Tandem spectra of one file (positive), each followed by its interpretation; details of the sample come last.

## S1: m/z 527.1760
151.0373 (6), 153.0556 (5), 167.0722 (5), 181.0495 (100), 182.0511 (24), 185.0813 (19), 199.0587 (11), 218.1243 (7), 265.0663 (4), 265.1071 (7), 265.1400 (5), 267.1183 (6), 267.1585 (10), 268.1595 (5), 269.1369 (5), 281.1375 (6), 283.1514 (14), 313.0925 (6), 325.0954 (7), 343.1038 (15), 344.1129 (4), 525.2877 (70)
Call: C24H31O13+; most likely C24H30O13 as [M+H]+. No structure assigned. Confidence 0.80. RT 2.8 min.
Annotated peaks: 153.0556 = C8H9O3+; 181.0495 = C9H9O4+; 185.0813 = C9H13O4+; 265.1071 = C14H17O5+; 267.1183 = C21H15+; 267.1585 = C15H23O4+; 269.1369 = C14H21O5+; 281.1375 = C15H21O5+; 313.0925 = C14H17O8+; 343.1038 = C15H19O9+
Ranked candidates for C24H30O13 [M+H]+: COc1cc(C(=O)OCC2OC(Oc3cc(OC)c(OC)c(OC)c3)C(O)C(O)C2O)cc(OC)c1O: 8%; COc1cc(OC)c(OC2OC(COC(=O)c3cc(OC)c(O)c(OC)c3)C(O)C(O)C2O)c(OC)c1 (in silico): 6%; not listed: 86%

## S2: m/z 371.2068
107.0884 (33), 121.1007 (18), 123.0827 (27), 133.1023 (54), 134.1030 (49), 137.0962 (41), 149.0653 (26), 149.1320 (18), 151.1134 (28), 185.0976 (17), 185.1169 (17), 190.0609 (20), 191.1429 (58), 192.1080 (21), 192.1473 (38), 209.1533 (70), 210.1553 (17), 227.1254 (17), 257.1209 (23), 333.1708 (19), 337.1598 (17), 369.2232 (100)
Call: Ion formula probably C19H31O7+. Much of the strong signal is not assigned to this ion. RT 3.0 min.

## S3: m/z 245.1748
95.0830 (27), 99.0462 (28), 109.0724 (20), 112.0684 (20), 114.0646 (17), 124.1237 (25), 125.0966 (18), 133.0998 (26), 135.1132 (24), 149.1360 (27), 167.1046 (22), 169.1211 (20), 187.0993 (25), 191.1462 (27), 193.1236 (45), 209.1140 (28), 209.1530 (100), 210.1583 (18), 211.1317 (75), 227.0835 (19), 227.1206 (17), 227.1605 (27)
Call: Ion formula probably C13H25O4+. Much of the strong signal is not assigned to this ion. RT 2.9 min.

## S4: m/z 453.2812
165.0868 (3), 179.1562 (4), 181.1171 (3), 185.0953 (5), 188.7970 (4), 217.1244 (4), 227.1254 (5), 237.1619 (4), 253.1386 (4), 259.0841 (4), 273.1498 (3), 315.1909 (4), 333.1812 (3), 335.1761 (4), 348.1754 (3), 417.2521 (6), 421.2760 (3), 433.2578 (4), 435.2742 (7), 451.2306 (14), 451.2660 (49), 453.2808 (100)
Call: Unassigned. RT 3.7 min.

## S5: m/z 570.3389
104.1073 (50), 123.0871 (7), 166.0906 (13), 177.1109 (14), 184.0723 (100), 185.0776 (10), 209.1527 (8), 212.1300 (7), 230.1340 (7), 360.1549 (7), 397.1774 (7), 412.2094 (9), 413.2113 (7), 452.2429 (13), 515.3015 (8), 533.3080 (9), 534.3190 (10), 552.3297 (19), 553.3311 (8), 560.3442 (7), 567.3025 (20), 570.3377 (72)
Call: Neutral losses: H2O to 552.3297. Low-mass fragments fit 104.1073 C5H14NO+. Often a marker: 104.1073 (choline); isomers are possible. RT 3.7 min.

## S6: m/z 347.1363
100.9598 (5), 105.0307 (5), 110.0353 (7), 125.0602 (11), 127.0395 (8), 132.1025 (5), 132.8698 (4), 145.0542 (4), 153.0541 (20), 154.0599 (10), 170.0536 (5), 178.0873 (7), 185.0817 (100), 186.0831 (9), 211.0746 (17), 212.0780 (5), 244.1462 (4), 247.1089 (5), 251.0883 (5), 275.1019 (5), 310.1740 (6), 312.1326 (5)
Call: Ion formula probably C15H23O9+. Confidence 0.57. RT 2.1 min.
Annotated peaks: 125.0602 = C7H9O2+; 127.0395 = C6H7O3+; 153.0541 = C8H9O3+; 185.0817 = C9H13O4+; 211.0746 = C14H11O2+

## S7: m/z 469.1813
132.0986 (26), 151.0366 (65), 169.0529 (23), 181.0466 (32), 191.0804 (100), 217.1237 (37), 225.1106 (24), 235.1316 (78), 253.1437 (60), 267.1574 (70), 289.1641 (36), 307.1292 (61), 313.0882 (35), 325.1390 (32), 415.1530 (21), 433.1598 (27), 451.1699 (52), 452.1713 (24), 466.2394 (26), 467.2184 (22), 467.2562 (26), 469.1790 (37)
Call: Neutral losses: H2O to 451.1699, 2 H2O to 433.1598, C6H10O5 to 307.1292. RT 2.9 min.

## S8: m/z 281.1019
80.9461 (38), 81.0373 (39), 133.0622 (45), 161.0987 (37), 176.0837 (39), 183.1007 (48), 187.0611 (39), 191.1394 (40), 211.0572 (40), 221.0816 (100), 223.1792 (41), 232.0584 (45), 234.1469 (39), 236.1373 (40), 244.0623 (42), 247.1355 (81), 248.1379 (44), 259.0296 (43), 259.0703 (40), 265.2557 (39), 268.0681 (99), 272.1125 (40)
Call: Ion formula probably C14H17O6+. A better scan would help confirm this. Much of the strong signal is not assigned to this ion. RT 2.2 min.

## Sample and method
Sample origin: Homo sapiens
Acquired on: maXis
Preparation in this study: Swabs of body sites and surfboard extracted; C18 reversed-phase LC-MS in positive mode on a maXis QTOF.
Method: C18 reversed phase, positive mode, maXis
Material: skin swab: Naval
Data set: Surferbiome Ireland
Repository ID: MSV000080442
